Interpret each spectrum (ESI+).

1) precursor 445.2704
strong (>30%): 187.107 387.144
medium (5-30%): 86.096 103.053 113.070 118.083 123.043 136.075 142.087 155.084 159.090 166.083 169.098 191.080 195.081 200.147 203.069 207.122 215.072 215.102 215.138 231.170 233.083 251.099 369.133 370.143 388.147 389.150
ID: C20H37N4O7+; most likely C20H36N4O7 as [M+H]+. No structure assigned. Likely class: Polypeptides. This scan alone may not settle the call. Estimated probability 0.89. RT 3.1 min.
Chance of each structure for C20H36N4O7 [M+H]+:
- CC(C)CC(NC(=O)C(NC(=O)C(N)CC(=O)O)C(C)C)C(=O)NC(C(=O)O)C(C)C (in silico), p=0.13
- CCC(C)C(NC(=O)C(NC(=O)C(N)CC(=O)O)C(C)C)C(=O)NC(C(=O)O)C(C)C (in silico), p=0.04
- none of these, p=0.83
Peaks:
- 86.096 C5H12N+
- 103.053 C8H7+
- 113.070 C5H9N2O+
- 123.043 C7H7O2+
- 136.075 C8H10NO+
- 142.087 C7H12NO2+
- 155.084 C12H11+
- 159.090 C10H11N2+
- 169.098 C8H13N2O2+
- 187.107 C8H15N2O3+
- 191.080 C10H11N2O2+
- 195.081 C14H11O+
- 203.069 C12H11O3+
- 215.102 C9H15N2O4+
- 215.138 C10H19N2O3+
- 231.170 C11H23N2O3+
- 233.083 C14H9N4+
- 251.099 C7H15N4O6+

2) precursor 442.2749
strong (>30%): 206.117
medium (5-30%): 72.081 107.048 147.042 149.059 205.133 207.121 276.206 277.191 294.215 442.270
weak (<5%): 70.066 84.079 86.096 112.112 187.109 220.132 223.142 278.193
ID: C25H36N3O4+; most likely C25H35N3O4 as [M+H]+. No structure assigned. Likely class: Phenols. Estimated probability 0.85. RT 3.1 min.
Chance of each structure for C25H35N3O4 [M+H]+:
- NCCCCN(CCCNC(=O)CCc1ccc(O)cc1)C(=O)CCc1ccc(O)cc1 (in silico), p=0.11
- O=C(CCc1ccc(O)cc1)NCCCCNCCCNC(=O)CCc1ccc(O)cc1 (in silico), p=0.05
- none of these, p=0.84
Peaks:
- 72.081 C4H10N+
- 107.048 C7H7O+
- 147.042 C9H7O2+
- 149.059 C9H9O2+
- 205.133 C12H17N2O+
- 206.117 C12H16NO2+
- 276.206 C16H26N3O+
- 294.215 C16H28N3O2+
- 442.270 precursor

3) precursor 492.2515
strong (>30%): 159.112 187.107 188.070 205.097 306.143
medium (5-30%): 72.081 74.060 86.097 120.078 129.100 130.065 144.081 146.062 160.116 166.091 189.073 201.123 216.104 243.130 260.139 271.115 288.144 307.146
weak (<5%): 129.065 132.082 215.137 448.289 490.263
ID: C23H34N5O7+; most likely C23H33N5O7 as [M+H]+. No structure assigned. This scan alone may not settle the call. Estimated probability 0.92. RT 3.1 min.
Chance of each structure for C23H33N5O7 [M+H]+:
- CC(C)C(NC(=O)C(N)CO)C(=O)NC(C(=O)NC(Cc1c[nH]c2ccccc12)C(=O)O)C(C)O (in silico), p=0.19
- none of these, p=0.81
Peaks:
- 72.081 C4H10N+
- 74.060 C3H8NO+
- 86.097 C5H12N+
- 129.065 C5H9N2O2+
- 130.065 C9H8N+
- 144.081 C10H10N+
- 159.112 C7H15N2O2+
- 187.107 C8H15N2O3+
- 188.070 C11H10NO2+
- 201.123 C9H17N2O3+
- 205.097 C11H13N2O2+
- 215.137 C10H19N2O3+
- 260.139 C14H18N3O2+
- 306.143 C15H20N3O4+

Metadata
Source: Homo sapiens
Instrument: maXis
Preparation in this study: Fecal extracts analysed by C18 reversed-phase UHPLC coupled to a high-resolution Q-Exactive mass spectrometer.
Material: feces
Study: IBD Severity Part 2 Human Samples
